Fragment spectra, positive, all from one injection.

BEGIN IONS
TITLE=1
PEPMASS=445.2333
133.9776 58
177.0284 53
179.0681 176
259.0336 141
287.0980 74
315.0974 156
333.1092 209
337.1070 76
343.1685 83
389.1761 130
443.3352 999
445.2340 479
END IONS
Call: Ion formula probably C20H39NaO7P+. RT = 708 s

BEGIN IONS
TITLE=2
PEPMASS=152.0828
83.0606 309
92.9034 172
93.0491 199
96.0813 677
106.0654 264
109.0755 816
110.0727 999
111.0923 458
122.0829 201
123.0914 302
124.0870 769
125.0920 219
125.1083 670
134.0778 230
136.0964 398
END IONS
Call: C7H10N3O+; most likely C7H9N3O as [M+H]+. No structure assigned. RT = 728 s

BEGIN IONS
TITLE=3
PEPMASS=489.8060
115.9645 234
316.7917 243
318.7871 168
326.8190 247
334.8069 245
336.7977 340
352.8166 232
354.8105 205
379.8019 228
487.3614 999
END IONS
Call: Likely inorganic or metal-containing ion. (p = 0.80). RT = 717 s

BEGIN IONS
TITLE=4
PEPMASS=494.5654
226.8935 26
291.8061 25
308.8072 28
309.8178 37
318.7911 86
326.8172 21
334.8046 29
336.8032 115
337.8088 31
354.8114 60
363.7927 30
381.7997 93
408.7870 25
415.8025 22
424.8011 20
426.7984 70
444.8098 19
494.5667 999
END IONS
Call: Likely inorganic or metal-containing ion. A better scan would help confirm this. (p = 0.78). RT = 718 s

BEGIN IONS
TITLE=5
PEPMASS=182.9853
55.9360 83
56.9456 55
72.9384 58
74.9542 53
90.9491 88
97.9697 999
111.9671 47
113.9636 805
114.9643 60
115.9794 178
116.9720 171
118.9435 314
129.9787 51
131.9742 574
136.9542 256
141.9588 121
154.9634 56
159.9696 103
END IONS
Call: Likely inorganic or metal-containing ion. (p = 0.80). RT = 748 s

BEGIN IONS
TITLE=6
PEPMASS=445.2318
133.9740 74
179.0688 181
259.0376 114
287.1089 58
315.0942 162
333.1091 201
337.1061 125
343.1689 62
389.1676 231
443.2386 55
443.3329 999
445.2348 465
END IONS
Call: Ion formula probably C20H39NaO7P+. RT = 701 s

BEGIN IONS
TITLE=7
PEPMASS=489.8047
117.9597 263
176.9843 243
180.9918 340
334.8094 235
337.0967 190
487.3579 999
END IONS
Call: Likely inorganic or metal-containing ion. A better scan would help confirm this. (p = 0.78). RT = 714 s

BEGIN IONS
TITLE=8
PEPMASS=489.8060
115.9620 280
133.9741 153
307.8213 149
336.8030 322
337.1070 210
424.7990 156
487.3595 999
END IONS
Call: Likely inorganic or metal-containing ion. A better scan would help confirm this. (p = 0.78). RT = 715 s

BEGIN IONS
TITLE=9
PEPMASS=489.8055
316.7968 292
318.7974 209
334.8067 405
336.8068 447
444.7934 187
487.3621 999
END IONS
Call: Likely inorganic or metal-containing ion. (p = 0.80). RT = 719 s

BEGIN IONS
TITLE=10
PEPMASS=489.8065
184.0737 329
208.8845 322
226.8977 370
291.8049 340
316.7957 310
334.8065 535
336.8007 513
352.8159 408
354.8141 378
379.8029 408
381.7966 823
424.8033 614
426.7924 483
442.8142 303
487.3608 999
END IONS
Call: Likely inorganic or metal-containing ion. A better scan would help confirm this. (p = 0.78). RT = 728 s

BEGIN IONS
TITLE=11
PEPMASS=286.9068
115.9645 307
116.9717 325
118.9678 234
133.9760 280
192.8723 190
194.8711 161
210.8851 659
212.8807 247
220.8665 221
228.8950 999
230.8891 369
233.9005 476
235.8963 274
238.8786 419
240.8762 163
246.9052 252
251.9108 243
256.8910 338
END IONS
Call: Likely inorganic or metal-containing ion. (p = 0.80). RT = 678 s

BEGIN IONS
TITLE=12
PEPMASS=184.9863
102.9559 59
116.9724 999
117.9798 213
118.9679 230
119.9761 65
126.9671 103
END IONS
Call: Likely inorganic or metal-containing ion. (p = 0.80). RT = 703 s

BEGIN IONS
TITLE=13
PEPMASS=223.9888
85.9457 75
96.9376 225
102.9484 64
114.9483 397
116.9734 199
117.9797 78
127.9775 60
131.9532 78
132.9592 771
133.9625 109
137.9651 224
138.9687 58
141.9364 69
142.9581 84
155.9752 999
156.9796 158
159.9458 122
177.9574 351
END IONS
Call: Likely inorganic or metal-containing ion. (p = 0.80). RT = 730 s

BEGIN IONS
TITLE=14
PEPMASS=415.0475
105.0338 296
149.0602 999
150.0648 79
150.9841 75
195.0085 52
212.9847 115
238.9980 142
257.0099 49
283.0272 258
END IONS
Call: Ranked ion formulas (unconfirmed): C18H16NaO8S+, score 0.08. RT = 744 s

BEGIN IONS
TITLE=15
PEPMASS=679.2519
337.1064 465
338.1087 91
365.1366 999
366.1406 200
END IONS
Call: Ranked ion formulas (unconfirmed): C40H39O10+, score 0.15. RT = 703 s

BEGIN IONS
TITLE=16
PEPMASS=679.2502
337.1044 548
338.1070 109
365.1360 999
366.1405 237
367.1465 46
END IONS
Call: Ranked ion formulas (unconfirmed): C33H44O13P+, score 0.17; C29H43O18+, score 0.09. RT = 671 s

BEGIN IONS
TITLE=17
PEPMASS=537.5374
281.2959 131 C18H37N2+
282.2797 999 C18H36NO+
283.2824 210
299.3061 236 C18H39N2O+
300.3111 43
318.7933 42
336.8018 87
381.8001 114
426.7979 103
489.8033 40
537.5333 45 C34H69N2O2+ precursor
END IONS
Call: Tentatively N-[2-(hexadecanoylamino)ethyl]hexadecanamide, CCCCCCCCCCCCCCCC(=O)NCCNC(=O)CCCCCCCCCCCCCCC or a related isomer (C34H68N2O2, [M+H]+). Likely class: Fatty Acyls. (p = 0.66). RT = 679 s.
Ranked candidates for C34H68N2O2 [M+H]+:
  N-[2-(hexadecanoylamino)ethyl]hexadecanamide, CCCCCCCCCCCCCCCC(=O)NCCNC(=O)CCCCCCCCCCCCCCC (0.66)
  other (0.34)

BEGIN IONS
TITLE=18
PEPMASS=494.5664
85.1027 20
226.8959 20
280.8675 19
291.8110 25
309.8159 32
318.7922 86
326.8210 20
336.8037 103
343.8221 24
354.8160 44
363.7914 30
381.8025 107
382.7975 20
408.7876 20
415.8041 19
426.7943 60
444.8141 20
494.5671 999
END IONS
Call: Likely inorganic or metal-containing ion. A better scan would help confirm this. (p = 0.67). RT = 686 s

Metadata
Instrument: maXis
Sample: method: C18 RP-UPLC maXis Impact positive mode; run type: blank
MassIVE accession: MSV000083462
